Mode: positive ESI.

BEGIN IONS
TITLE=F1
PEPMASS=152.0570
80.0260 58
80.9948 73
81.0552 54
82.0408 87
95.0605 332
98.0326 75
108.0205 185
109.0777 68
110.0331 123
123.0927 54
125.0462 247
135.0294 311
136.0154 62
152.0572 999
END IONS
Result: Composition C5H6N5O+; not identified further. RT = 0.4 min

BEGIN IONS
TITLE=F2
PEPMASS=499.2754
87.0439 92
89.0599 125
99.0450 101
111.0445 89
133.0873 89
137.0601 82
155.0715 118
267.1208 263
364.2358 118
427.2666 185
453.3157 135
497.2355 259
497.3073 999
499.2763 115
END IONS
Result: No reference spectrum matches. Formula: undetermined. Small ions: 137.0601 C8H9O2+, 111.0445 C6H7O2+, 89.0599 C4H9O2+, 87.0439 C4H7O2+. RT = 2.5 min

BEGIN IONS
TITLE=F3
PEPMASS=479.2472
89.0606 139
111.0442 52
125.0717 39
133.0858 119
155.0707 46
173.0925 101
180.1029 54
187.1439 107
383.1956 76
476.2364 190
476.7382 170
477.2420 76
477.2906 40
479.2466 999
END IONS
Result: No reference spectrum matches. Formula: undetermined. Small ions: 173.0925 C7H13N2O3+, 155.0707 C8H11O3+, 133.0858 C6H13O3+, 125.0717 C6H9N2O+, 111.0442 C6H7O2+. RT = 2.7 min

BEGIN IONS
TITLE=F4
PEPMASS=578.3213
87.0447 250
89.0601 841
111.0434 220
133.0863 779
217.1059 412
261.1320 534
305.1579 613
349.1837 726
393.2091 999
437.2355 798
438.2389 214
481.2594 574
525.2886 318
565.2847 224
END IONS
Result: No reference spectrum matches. Formula: undetermined. Small ions: 133.0863 C6H13O3+, 89.0601 C4H9O2+, 87.0447 C4H7O2+. RT = 2.8 min

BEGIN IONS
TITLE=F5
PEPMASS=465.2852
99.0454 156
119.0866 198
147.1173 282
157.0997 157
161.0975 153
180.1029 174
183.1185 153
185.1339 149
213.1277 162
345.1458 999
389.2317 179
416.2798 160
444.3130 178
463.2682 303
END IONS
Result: Tentative composition C26H41O7+. RT = 3.0 min

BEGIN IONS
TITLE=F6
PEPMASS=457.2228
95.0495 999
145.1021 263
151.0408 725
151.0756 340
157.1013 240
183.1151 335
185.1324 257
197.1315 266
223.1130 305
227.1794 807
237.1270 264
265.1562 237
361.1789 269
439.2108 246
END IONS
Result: Composition C26H33O7+; not identified further. RT = 3.1 min

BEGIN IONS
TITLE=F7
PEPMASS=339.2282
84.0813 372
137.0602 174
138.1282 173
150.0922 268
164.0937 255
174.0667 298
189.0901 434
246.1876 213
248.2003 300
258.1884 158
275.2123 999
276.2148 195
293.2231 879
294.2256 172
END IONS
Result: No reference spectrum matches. Formula: undetermined. Mass differences fit CH2O2 to 293.2231, CH2O2 + H2O to 275.2123. Small ions: 164.0937 C7H10N5+, 150.0922 C9H12NO+, 138.1282 C9H16N+, 137.0602 C8H9O2+, 84.0813 C5H10N+. RT = 3.2 min

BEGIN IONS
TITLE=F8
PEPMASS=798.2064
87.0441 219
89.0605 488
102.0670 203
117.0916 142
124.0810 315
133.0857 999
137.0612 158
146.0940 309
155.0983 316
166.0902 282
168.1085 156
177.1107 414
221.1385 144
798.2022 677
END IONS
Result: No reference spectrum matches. Formula: undetermined. Small ions: 117.0916 C6H13O2+, 87.0441 C4H7O2+. RT = 3.2 min

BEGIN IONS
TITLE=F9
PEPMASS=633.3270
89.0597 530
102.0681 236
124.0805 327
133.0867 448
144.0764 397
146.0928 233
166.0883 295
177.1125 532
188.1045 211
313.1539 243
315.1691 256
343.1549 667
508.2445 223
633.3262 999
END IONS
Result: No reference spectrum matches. Formula: undetermined. Small ions: 146.0928 C5H12N3O2+, 133.0867 C6H13O3+, 89.0597 C4H9O2+. RT = 3.4 min

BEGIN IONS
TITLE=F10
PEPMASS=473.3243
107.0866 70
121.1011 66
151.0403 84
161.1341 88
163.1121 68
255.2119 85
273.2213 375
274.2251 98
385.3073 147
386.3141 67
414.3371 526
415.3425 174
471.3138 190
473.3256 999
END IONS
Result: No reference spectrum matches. Formula: undetermined. Small ions: 163.1121 C11H15O+, 121.1011 C9H13+. RT = 3.5 min

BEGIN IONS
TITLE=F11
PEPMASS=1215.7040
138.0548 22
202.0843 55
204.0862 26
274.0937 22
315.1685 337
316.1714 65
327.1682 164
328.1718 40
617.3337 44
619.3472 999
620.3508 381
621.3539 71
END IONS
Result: Tentative composition C66H96N8NaO12+. Some main peaks are unassigned, so the spectrum may be mixed. RT = 3.7 min

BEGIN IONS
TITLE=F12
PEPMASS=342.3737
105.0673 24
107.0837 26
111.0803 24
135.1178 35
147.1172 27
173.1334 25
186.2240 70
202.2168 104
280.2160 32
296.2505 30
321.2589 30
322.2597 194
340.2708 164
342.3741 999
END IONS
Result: Composition C22H48NO+; not identified further. This scan alone may not settle the call. RT = 4.3 min

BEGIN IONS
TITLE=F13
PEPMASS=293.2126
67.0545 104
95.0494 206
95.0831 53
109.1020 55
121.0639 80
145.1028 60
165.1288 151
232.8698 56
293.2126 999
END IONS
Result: Tentative composition C18H29O3+. This scan alone may not settle the call. RT = 4.6 min

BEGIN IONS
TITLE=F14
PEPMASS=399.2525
95.0857 477 C7H11+
107.0861 602 C8H11+
115.9625 324
121.1020 449 C9H13+
135.1169 856 C10H15+
147.1171 436 C11H15+
149.1313 917
161.1318 318 C12H17+
163.1488 603 C12H19+
189.1631 365
213.1635 355 C16H21+
323.2733 999
341.2827 397
359.2943 931
END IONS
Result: Tentative composition C18H40O7P+. Another ion of the same compound would help confirm this. RT = 5.2 min

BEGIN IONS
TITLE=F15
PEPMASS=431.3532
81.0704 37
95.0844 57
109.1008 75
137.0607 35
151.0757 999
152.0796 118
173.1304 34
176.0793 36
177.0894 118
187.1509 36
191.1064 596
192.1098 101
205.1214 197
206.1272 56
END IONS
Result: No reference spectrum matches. Tentative formulas, best first: C28H47O3+ 0.55. Assuming C28H47O3+: peaks explained: 191.1064 C12H15O2+, 151.0757 C9H11O2+, 109.1008 C8H13+. RT = 5.5 min

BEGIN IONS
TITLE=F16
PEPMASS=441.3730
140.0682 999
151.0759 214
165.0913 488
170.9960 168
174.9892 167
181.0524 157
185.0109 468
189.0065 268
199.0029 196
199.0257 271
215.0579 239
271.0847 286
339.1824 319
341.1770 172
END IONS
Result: Tentative composition C30H49O2+. Some main peaks are unassigned, so the spectrum may be mixed. RT = 5.6 min

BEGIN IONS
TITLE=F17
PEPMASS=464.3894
268.2062 20 C19H26N+
282.2223 12 C20H28N+
312.2327 96 C21H30NO+
313.2319 38
326.2481 92 C22H32NO+
327.2515 16
336.2722 14
352.2651 37 C24H34NO+
366.2809 12 C25H36NO+ (C7H14 lost)
367.2849 14
380.2946 226 C26H38NO+ (C6H12 lost)
381.2990 74
394.3118 20 C27H40NO+ (C5H10 lost)
464.3887 999 C32H50NO+ (precursor)
END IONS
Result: C32H50NO+; most likely C32H49NO as [M+H]+. No structure assigned. RT = 6.1 min

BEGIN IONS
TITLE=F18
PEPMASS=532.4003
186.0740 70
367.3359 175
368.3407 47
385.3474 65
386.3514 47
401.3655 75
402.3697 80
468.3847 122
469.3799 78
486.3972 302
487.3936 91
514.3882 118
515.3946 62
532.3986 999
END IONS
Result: Composition C32H54NO5+; not identified further. RT = 6.3 min

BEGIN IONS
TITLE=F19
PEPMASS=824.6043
158.0798 53
175.1503 84
215.1804 60 C16H23+
339.2644 155
357.2791 371 C24H37O2+
358.2863 136 C24H38O2+•
386.3100 102
404.3169 55 C25H42NO3+
414.3009 999 C26H40NO3+
415.3020 438
432.3072 220
471.3411 79
788.5761 74
822.5103 55
END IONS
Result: C50H82NO8+; most likely C50H81NO8 as [M+H]+. No structure assigned. RT = 6.4 min

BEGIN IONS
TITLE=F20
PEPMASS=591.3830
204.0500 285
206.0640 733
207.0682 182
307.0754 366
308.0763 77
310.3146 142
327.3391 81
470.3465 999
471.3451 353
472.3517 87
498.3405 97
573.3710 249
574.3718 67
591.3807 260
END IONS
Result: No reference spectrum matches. Tentative formulas, best first: C27H56N2NaO10+ 0.10. RT = 7.5 min

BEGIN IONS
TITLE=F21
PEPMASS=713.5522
161.1341 126
175.1484 109 C13H19+
201.1681 94
215.1818 82
249.1831 84
276.2039 78
319.2445 80
337.2526 179 C24H33O+
339.2678 168 C24H35O+
357.2795 999 C24H37O2+
358.2819 213
412.2855 380
414.3019 144
711.5144 104
END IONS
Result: Tentative composition C48H73O4+. Another ion of the same compound would help confirm this. RT = 7.8 min

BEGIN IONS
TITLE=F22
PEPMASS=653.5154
133.1008 167 C10H13+
145.1014 185 C11H13+
149.1329 221 C11H17+
163.1497 179
215.1797 207 C16H23+
227.1431 165 C16H19O+
309.2575 715 C23H33+
310.2610 197
337.2512 404
355.2628 999 C24H35O2+
356.2696 289
357.2772 658
358.2835 235
527.4856 201
END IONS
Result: C42H69O5+; most likely C42H68O5 as [M+H]+. No structure assigned. Likely class: Steroids and steroid derivatives. RT = 8.1 min.
Possible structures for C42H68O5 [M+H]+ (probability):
CCCCCC=CCC=CCCCCCCCC(=O)OC1CCC2(C)C(CCC3C2CC(=O)C2(C)C(C(C)CCC(=O)O)CCC32)C1 (in silico) (0.21)
not listed (0.79)

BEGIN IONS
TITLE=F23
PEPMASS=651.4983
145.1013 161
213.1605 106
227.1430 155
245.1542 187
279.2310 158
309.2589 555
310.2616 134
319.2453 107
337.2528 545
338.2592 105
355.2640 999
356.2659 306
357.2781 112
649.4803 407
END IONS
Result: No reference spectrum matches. Formula: undetermined. Small ions: 145.1013 C11H13+. RT = 8.8 min

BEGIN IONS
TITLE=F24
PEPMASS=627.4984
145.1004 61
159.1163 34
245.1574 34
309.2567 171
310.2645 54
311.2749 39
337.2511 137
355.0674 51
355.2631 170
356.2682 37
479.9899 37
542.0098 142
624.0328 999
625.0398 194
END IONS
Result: Tentative composition C40H67O5+. Some main peaks are unassigned, so the spectrum may be mixed. RT = 9.1 min

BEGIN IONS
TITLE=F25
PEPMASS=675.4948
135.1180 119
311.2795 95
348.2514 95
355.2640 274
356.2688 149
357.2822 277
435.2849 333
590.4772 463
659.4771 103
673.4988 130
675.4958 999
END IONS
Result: Tentative composition C42H68NaO5+. Another ion of the same compound would help confirm this. RT = 9.2 min

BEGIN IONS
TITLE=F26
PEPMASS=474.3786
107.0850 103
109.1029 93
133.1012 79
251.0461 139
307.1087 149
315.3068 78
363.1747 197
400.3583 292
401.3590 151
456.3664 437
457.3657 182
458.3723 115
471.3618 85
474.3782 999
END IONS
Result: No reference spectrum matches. Formula: undetermined. Small ions: 133.1012 C10H13+. RT = 9.9 min
